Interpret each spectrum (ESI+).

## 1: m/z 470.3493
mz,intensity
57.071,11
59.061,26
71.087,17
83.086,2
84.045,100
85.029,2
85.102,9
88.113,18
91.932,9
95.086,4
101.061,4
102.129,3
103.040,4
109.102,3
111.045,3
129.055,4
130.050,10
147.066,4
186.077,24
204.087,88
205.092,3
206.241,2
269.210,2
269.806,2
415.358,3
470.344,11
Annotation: [M+H]+ of C26H47NO6; probably CCCCCCCCCCCCCCCCCC(=O)OCC(O)COC(=O)C1CCC(=O)N1 or a near isomer. (p = 0.74). tR 367 s.
Peak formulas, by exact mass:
  57.071 = C4H9+
  71.087 = C5H11+
  84.045 = C4H6NO+
  85.102 = C6H13+
  88.113 = C5H14N+
  103.040 = C4H7O3+
  129.055 = C6H9O3+
  130.050 = C5H8NO3+
  186.077 = C8H12NO4+
  204.087 = C8H14NO5+
Possible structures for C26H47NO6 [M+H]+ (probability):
  CCCCCCCCCCCCCCCCCC(=O)OCC(O)COC(=O)C1CCC(=O)N1 0.74
  not listed 0.26

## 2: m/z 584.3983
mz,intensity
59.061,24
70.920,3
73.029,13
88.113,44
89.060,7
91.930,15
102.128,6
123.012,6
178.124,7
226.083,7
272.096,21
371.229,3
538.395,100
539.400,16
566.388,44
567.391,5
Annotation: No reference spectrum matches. No formula scored well. Mass differences fit H2O to 566.388, CH2O2 to 538.395. Low-mass fragments fit 102.128 C6H16N+, 89.060 C4H9O2+, 88.113 C5H14N+, 73.029 C3H5O2+, 59.061 C2H7N2+. tR 377 s.

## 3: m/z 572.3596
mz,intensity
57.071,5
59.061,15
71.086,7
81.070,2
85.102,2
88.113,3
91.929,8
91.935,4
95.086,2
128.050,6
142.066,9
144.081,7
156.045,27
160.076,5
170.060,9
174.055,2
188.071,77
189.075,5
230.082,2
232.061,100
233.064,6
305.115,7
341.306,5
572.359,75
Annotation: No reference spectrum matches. No formula scored well. Low-mass fragments fit 128.050 C9H6N+, 71.086 C5H11+, 59.061 C2H7N2+, 57.071 C4H9+. tR 392 s.

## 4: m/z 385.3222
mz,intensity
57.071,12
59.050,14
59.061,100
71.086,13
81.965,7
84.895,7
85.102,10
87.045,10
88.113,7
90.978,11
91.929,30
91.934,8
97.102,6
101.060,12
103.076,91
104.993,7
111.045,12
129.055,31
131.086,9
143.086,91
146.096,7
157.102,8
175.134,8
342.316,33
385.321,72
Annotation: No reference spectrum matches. No formula scored well. Mass differences fit HNCO to 342.316. Low-mass fragments fit 131.086 C10H11+, 97.102 C7H13+, 88.113 C5H14N+, 87.045 C4H7O2+, 85.102 C6H13+, 71.086 C5H11+, 59.061 C2H7N2+, 59.050 C3H7O+, 57.071 C4H9+. tR 447 s.

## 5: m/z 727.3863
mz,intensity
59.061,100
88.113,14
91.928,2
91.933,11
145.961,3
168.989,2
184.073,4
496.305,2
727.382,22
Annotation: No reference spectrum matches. No formula scored well. Low-mass fragments fit 88.113 C5H14N+, 59.061 C2H7N2+. tR 477 s.

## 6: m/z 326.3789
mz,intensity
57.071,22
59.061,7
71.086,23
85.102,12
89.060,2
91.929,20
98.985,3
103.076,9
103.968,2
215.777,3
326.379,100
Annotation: Tentative composition C22H48N+. Likely class: Organonitrogen compounds. A better scan would help confirm this. (p = 0.72). tR 517 s.
Peak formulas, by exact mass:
  57.071 = C4H9+
  71.086 = C5H11+
  85.102 = C6H13+
  326.379 = C22H48N+ (precursor)

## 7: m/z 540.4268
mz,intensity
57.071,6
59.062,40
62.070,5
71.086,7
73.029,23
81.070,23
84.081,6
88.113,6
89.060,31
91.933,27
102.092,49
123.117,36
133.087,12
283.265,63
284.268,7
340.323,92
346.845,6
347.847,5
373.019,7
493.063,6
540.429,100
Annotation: Tentative composition C31H58NO6+. (p = 0.73). tR 525 s.
Peak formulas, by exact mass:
  57.071 = C4H9+
  71.086 = C5H11+
  73.029 = C3H5O2+
  81.070 = C6H9+
  84.081 = C5H10N+
  88.113 = C5H14N+
  102.092 = C5H12NO+
  123.117 = C9H15+
  283.265 = C18H35O2+
  340.323 = C21H42NO2+
  540.429 = C31H58NO6+ (precursor)

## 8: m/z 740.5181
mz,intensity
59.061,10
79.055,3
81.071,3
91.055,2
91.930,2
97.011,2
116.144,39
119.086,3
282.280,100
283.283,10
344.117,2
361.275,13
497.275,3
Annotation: Tentatively CCC=CCC=CCC=CCC=CCCCCCCC(=O)OCC(O)COP(=O)(O)OCCNC(=O)CCCCCCCCCCCCCCC or a related isomer (C41H74NO8P, [M+H]+). Likely class: Glycerophospholipids. (p = 0.55). tR 528 s.
Peak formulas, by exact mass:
  116.144 = C7H18N+
  282.280 = C18H36NO+
  361.275 = C23H37O3+
Possible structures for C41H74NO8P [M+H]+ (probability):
  CCC=CCC=CCC=CCC=CCCCCCCC(=O)OCC(O)COP(=O)(O)OCCNC(=O)CCCCCCCCCCCCCCC 0.55
  not listed 0.45

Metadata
Organism: Homo sapiens
Instrument: Q-Exactive
Preparation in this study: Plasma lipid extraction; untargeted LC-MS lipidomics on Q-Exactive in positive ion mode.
Material: plasma
Method: positive mode LC-MS, Q-Exactive
Clinical group: normal control
Data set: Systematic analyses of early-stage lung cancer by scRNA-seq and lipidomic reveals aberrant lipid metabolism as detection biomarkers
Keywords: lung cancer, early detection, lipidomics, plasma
